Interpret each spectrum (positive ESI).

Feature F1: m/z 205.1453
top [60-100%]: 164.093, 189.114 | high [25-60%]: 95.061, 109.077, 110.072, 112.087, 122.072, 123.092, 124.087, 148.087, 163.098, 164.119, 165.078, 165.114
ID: Precursor loses C3H6 to 163.098. Fragments with one fitting formula: 164.119 C9H14N3+, 148.087 C8H10N3+, 124.087 C6H10N3+, 123.092 C7H11N2+, 122.072 C6H8N3+, 112.087 C5H10N3+, 110.072 C5H8N3+, 109.077 C6H9N2+, 95.061 C5H7N2+. Retention time: 13.3 min.

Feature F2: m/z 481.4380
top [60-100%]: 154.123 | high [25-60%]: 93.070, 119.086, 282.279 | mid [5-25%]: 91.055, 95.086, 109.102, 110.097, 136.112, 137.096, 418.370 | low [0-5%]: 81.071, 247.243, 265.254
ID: Best ion formula, uncertain: C29H57N2O3+. Retention time: 9.1 min.
Peak formulas, by exact mass: 91.055 = C7H7+; 93.070 = C7H9+; 95.086 = C7H11+; 109.102 = C8H13+; 110.097 = C7H12N+; 119.086 = C9H11+; 136.112 = C9H14N+; 137.096 = C9H13O+; 154.123 = C9H16NO+; 265.254 = C18H33O+; 282.279 = C18H36NO+; 418.370 = C27H48NO2+ loss of C2H9NO

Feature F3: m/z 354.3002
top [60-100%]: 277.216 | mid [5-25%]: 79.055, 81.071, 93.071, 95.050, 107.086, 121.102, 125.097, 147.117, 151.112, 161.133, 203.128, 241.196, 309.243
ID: Tentatively the lipid FA 21:3;O (C21H36O3, [M+NH4]+). Retention time: 8.0 min.
Peak formulas, by exact mass: 79.055 = C6H7+; 81.071 = C6H9+; 93.071 = C7H9+; 95.050 = C6H7O+; 107.086 = C8H11+; 121.102 = C9H13+; 125.097 = C8H13O+; 147.117 = C11H15+; 151.112 = C10H15O+; 161.133 = C12H17+; 241.196 = C18H25+; 277.216 = C18H29O2+ loss of C3H11NO; 309.243 = C19H33O3+ loss of C2H7N

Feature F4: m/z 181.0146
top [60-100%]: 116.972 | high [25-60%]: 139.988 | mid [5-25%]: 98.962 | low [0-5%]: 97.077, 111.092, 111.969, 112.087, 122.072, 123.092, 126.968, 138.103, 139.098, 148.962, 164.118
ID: Reads as inorganic or metal-containing ion. Retention time: 12.8 min.

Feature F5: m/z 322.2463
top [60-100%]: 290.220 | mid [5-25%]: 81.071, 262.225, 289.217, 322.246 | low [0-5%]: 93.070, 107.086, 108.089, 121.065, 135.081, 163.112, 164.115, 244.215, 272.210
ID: Precursor loses CH4O to 290.220, C2H4O2 to 262.225. Fragments with one fitting formula: 81.071 C6H9+. Retention time: 7.2 min.

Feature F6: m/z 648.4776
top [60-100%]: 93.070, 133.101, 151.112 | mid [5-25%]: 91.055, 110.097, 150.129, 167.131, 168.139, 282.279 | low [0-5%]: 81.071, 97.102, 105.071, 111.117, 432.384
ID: Formula candidates: C45H62NO2+ 0.64. Assuming C45H62NO2+: assigned ions: 432.384 C28H50NO2+, 168.139 C10H18NO+, 151.112 C10H15O+, 150.129 C10H16N+, 133.101 C10H13+, 105.071 C8H9+, 93.070 C7H9+, 91.055 C7H7+. Retention time: 9.9 min.

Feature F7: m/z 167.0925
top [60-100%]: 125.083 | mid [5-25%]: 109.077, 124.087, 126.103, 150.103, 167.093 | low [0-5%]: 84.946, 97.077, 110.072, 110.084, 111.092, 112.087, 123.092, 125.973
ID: Likely formula C7H10N4O ([M+H]+, ion C7H11N4O+). Likely class: Organonitrogen compounds. Retention time: 12.9 min.
Peak formulas, by exact mass: 109.077 = C6H9N2+ loss of CH2N2O; 112.087 = C5H10N3+ loss of C2HNO; 124.087 = C6H10N3+ loss of HNCO; 125.083 = C5H9N4+ loss of C2H2O; 167.093 = precursor
Chance of each structure for C7H10N4O [M+H]+: CC(=O)Nc1nc(C)nc(C)n1 (in silico) (0.09); CC(=O)Nc1nnc(C)c(C)n1 (in silico) (0.05); N-(4-amino-2-methylpyrimidin-5-yl)acetamide, CC(=O)Nc1cnc(C)nc1N (0.04); none of these (0.82)

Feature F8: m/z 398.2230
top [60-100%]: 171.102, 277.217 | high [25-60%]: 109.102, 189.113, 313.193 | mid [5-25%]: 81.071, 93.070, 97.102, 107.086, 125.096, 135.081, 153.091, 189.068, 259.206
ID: Fragments with one fitting formula: 125.096 C8H13O+, 109.102 C8H13+, 107.086 C8H11+, 97.102 C7H13+, 93.070 C7H9+, 81.071 C6H9+. Retention time: 8.5 min.

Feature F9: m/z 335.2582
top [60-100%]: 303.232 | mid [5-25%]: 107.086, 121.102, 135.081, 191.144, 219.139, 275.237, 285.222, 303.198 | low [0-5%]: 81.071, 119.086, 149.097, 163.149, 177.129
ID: Likely formula C21H34O3 ([M+H]+, ion C21H35O3+). Retention time: 8.0 min.

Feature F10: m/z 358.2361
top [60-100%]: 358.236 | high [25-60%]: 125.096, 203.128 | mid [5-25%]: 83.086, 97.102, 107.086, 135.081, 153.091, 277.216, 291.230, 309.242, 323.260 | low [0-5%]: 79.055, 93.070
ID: Best ion formula, uncertain: C20H33NNaO3+. This ion alone may not settle the call. Retention time: 7.4 min.
Peak formulas, by exact mass: 79.055 = C6H7+; 83.086 = C6H11+; 93.070 = C7H9+; 97.102 = C7H13+; 107.086 = C8H11+; 125.096 = C8H13O+; 135.081 = C9H11O+; 153.091 = C9H13O2+; 277.216 = C16H30NaO2+ loss of C4H3NO; 291.230 = C17H32NaO2+ loss of C3HNO; 358.236 = precursor

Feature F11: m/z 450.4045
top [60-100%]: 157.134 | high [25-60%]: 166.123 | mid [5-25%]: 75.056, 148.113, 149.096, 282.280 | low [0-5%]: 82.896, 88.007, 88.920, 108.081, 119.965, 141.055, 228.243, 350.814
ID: Fragments with one fitting formula: 149.096 C10H13O+, 148.113 C10H14N+, 75.056 C2H7N2O+. Formula candidates: C27H52N3O2+ 0.22. Retention time: 10.2 min.

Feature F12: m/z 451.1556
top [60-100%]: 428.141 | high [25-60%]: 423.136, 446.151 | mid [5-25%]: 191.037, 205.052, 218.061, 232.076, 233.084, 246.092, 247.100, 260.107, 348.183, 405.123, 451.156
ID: Reads as calcium adduct ion (CaC17H33NO8S+). Retention time: 14.1 min.

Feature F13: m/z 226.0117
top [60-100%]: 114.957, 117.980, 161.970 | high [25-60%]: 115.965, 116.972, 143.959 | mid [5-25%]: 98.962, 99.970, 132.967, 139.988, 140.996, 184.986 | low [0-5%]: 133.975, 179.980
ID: Reads as inorganic or metal-containing ion. Retention time: 12.9 min.

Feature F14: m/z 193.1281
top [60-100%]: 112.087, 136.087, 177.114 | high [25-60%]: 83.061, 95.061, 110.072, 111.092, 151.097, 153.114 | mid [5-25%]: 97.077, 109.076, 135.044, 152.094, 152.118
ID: Unassigned. Retention time: 12.7 min.

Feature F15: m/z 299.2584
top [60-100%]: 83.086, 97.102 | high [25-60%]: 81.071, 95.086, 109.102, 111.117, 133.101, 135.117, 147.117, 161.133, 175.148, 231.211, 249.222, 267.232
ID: Likely formula C18H34O3 ([M+H]+, ion C18H35O3+). Retention time: 8.3 min.
Peak formulas, by exact mass: 81.071 = C6H9+; 83.086 = C6H11+; 95.086 = C7H11+; 97.102 = C7H13+; 109.102 = C8H13+; 111.117 = C8H15+; 133.101 = C10H13+; 135.117 = C10H15+; 147.117 = C11H15+; 161.133 = C12H17+; 231.211 = C17H27+ loss of CH8O3; 249.222 = C17H29O+ loss of CH6O2; 267.232 = C17H31O2+ loss of CH4O
Chance of each structure for C18H34O3 [M+H]+: FA 18:1+1O, CCCCCCCCC1OC1CCCCCCCC(=O)O (0.15); 10-Oxooctadecanoic acid, CCCCCCCCC(=O)CCCCCCCCC(=O)O (0.05); 12-Oxooctadecanoic acid, CCCCCCC(=O)CCCCCCCCCCC(=O)O (0.04); none of these (0.76)

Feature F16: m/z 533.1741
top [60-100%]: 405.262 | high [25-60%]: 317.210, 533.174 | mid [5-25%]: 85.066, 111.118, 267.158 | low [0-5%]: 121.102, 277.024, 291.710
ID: Fragments with one fitting formula: 111.118 C8H15+, 85.066 C5H9O+. Retention time: 9.0 min.

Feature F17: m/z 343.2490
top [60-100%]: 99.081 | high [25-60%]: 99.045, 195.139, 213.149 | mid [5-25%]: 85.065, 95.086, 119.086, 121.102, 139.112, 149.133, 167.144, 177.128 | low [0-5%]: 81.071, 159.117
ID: Best ion formula, uncertain: C19H35O5+. This ion alone may not settle the call. Retention time: 7.4 min.
Peak formulas, by exact mass: 81.071 = C6H9+; 85.065 = C5H9O+; 95.086 = C7H11+; 99.045 = C5H7O2+; 99.081 = C6H11O+; 119.086 = C9H11+; 121.102 = C9H13+; 139.112 = C9H15O+; 149.133 = C11H17+; 159.117 = C12H15+; 167.144 = C11H19O+; 177.128 = C12H17O+; 195.139 = C12H19O2+; 213.149 = C12H21O3+

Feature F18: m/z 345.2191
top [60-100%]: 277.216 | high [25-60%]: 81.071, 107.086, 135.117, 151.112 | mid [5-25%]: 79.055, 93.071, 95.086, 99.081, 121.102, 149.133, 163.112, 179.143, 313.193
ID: Precursor loses CH4O to 313.193. Fragments with one fitting formula: 149.133 C11H17+, 135.117 C10H15+, 121.102 C9H13+, 107.086 C8H11+, 99.081 C6H11O+, 95.086 C7H11+, 93.071 C7H9+, 81.071 C6H9+, 79.055 C6H7+. Formula candidates: C18H34O4P+ 0.24; C20H34KO2+ 0.12. Retention time: 7.9 min.

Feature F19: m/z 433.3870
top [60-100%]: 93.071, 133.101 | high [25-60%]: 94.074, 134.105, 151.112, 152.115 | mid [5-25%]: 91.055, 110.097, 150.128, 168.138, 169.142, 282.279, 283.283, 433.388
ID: Fragments with one fitting formula: 133.101 C10H13+, 110.097 C7H12N+, 93.071 C7H9+, 91.055 C7H7+. Retention time: 10.0 min.

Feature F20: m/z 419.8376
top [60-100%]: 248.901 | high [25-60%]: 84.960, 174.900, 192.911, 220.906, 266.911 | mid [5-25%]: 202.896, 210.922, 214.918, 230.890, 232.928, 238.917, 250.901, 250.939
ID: Reads as inorganic or metal-containing ion. Retention time: 14.1 min.

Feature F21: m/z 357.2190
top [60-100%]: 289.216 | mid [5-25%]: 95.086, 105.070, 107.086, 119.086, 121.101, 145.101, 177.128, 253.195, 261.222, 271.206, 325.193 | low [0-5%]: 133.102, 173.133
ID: Precursor loses CH4O to 325.193. Fragments with one fitting formula: 145.101 C11H13+, 121.101 C9H13+, 119.086 C9H11+, 107.086 C8H11+, 105.070 C8H9+, 95.086 C7H11+. Formula candidates: C19H34O4P+ 0.27; C21H29N2O3+ 0.12. Retention time: 8.0 min.

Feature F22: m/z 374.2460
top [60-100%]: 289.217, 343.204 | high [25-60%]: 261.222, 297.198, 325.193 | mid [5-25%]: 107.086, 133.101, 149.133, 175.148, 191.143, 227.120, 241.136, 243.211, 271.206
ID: Precursor loses CH5N to 343.204. Fragments with one fitting formula: 149.133 C11H17+, 133.101 C10H13+, 107.086 C8H11+. Formula candidates: C19H37NO4P+ 0.19. Retention time: 8.1 min.

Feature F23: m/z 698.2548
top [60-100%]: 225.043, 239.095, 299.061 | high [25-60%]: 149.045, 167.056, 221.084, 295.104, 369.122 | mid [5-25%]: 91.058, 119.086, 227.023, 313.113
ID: Reads as siloxane background ion. Retention time: 13.9 min.

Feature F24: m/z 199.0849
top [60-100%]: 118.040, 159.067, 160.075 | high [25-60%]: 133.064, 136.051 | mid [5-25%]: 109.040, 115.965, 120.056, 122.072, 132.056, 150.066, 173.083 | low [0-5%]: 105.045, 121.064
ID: Fragments with one fitting formula: 132.056 C7H6N3+, 122.072 C6H8N3+, 120.056 C6H6N3+, 109.040 C5H5N2O+. Retention time: 13.2 min.

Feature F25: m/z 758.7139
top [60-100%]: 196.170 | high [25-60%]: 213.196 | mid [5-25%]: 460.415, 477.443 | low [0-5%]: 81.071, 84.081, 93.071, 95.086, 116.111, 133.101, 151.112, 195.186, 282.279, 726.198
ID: Formula candidates: C48H92N3O3+ 0.29. Retention time: 12.1 min.

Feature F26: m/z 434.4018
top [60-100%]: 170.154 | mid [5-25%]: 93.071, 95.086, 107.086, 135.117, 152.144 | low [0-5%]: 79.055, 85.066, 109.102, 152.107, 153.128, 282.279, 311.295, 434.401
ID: Likely formula C28H51NO2 ([M+H]+, ion C28H52NO2+). Retention time: 10.2 min.
Peak formulas, by exact mass: 93.071 = C7H9+; 95.086 = C7H11+; 107.086 = C8H11+; 135.117 = C10H15+; 152.144 = C10H18N+; 170.154 = C10H20NO+; 434.401 = precursor

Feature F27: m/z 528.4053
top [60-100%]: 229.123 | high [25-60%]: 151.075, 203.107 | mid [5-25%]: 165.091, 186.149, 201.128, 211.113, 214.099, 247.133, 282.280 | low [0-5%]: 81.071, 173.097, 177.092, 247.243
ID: Best ion formula, uncertain: C33H54NO4+. Retention time: 10.5 min.
Peak formulas, by exact mass: 151.075 = C9H11O2+; 165.091 = C10H13O2+; 186.149 = C10H20NO2+; 201.128 = C14H17O+; 203.107 = C13H15O2+; 211.113 = C15H15O+; 214.099 = C14H14O2+•; 229.123 = C15H17O2+; 282.280 = C18H36NO+

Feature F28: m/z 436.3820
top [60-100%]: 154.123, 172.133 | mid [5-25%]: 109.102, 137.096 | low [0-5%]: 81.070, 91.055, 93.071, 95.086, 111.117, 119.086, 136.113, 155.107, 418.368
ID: Fragments with one fitting formula: 137.096 C9H13O+, 109.102 C8H13+. Retention time: 8.4 min.

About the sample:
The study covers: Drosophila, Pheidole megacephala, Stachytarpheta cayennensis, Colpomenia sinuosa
Instrument: Q Exactive
Sample metadata: method: C18 reverse phase, positive mode, Q Exactive; extract: methanol (100%); latitude and longitude as deposited: 21.64 N, 158.07 W; material: seawater dissolved organic matter
Dataset: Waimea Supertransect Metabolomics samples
